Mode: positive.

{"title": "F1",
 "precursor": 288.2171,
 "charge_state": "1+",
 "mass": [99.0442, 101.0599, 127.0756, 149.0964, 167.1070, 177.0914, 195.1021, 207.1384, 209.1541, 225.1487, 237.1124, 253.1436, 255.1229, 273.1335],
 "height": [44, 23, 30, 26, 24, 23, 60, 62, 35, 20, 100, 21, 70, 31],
 "ion": ["C5H7O2+", "C5H9O2+", "C7H11O2+", "C10H13O+", "", "", "", "C13H19O2+", "C13H21O2+", "C13H21O3+", "", "", "", ""]}
-> Best ion formula, uncertain: C15H30NO4+. A better scan would help confirm this. (p = 0.85). Retention time: 159 s.

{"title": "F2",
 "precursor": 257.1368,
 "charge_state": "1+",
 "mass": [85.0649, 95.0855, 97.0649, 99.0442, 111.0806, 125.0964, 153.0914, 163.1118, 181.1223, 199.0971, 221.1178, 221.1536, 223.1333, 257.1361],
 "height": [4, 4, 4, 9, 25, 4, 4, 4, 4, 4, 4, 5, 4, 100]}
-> Best ion formula, uncertain: C16H18NO2+. The selected precursor is its M+1 isotope peak. (p = 0.74). Retention time: 158 s.

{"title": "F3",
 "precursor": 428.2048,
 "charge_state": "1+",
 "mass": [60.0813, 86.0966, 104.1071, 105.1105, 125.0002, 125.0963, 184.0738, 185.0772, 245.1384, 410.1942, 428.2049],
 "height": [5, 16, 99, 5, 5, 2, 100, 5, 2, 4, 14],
 "ion": ["C3H10N+", "C5H12N+", "C5H14NO+", "", "C2H6O4P+", "", "C5H15NO4P+", "", "", "C17H33NO8P+", "C17H35NO9P+ precursor"]}
-> Likely the lipid LPC 9:1;O2 (C17H34NO9P, [M+H]+). (p = 0.78). Retention time: 156 s.

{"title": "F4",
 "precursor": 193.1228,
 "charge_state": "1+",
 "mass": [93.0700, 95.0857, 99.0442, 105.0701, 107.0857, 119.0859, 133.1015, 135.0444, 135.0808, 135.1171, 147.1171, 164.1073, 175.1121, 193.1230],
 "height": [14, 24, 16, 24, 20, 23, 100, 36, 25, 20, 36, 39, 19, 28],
 "ion": ["C7H9+", "C7H11+", "C5H7O2+", "C8H9+", "C8H11+", "C9H11+", "C10H13+", "C8H7O2+", "C9H11O+", "C10H15+", "C11H15+", "", "C12H15O+", "C12H17O2+ precursor"]}
-> Ion C12H17O2+, likely [M+H]+ of C12H16O2; structure open. (p = 0.77). Retention time: 160 s.

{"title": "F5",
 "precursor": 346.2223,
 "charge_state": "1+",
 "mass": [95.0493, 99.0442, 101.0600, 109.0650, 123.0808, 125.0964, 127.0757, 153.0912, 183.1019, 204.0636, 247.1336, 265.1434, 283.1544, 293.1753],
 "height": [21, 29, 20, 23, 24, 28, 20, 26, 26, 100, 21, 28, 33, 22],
 "ion": ["C6H7O+", "C5H7O2+", "C5H9O2+", "C7H9O+", "C8H11O+", "C8H13O+", "C7H11O2+", "C9H13O2+", "C10H15O3+", "", "C15H19O3+", "C15H21O4+", "C15H23O5+", "C17H25O4+"]}
-> Best ion formula, uncertain: C17H32NO6+. (p = 0.83). Retention time: 161 s.

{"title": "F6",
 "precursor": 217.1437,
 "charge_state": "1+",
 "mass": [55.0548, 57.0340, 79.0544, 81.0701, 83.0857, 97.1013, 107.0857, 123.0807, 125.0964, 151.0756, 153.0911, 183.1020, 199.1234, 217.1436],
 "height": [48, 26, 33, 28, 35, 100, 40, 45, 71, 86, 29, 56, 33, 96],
 "ion": ["C4H7+", "C3H5O+", "C6H7+", "C6H9+", "C6H11+", "C7H13+", "C8H11+", "C8H11O+", "C8H13O+", "C9H11O2+", "C9H13O2+", "C10H15O3+", "", "C11H21O4+ precursor"]}
-> Tentatively the lipid MG 8:1 (C11H20O4, [M+H]+). (p = 0.55). Retention time: 158 s.

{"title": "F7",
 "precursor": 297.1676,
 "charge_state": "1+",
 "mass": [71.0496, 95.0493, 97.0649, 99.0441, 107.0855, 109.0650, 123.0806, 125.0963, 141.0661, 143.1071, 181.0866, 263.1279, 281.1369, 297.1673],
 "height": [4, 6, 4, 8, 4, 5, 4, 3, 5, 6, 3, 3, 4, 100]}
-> Low-mass fragments fit 143.1071 C8H15O2+, 125.0963 C8H13O+, 107.0855 C8H11+, 99.0441 C5H7O2+, 97.0649 C6H9O+, 95.0493 C6H7O+, 71.0496 C4H7O+. Ranked ion formulas (unconfirmed): C14H26NaO5+ (81% of fragment height). Retention time: 156 s.

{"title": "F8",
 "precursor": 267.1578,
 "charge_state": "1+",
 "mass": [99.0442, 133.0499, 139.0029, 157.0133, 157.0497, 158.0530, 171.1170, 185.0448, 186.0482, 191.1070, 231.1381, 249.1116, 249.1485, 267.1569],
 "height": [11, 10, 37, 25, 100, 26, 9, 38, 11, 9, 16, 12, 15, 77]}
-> Best ion formula, uncertain: C13H24NaO4+. A better scan would help confirm this. Retention time: 159 s.

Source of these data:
Species: Homo sapiens
Instrument: Q Exactive
Study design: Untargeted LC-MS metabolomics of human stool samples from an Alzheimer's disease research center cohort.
Material: stool
Project: U19 Stanford ADRC Samples
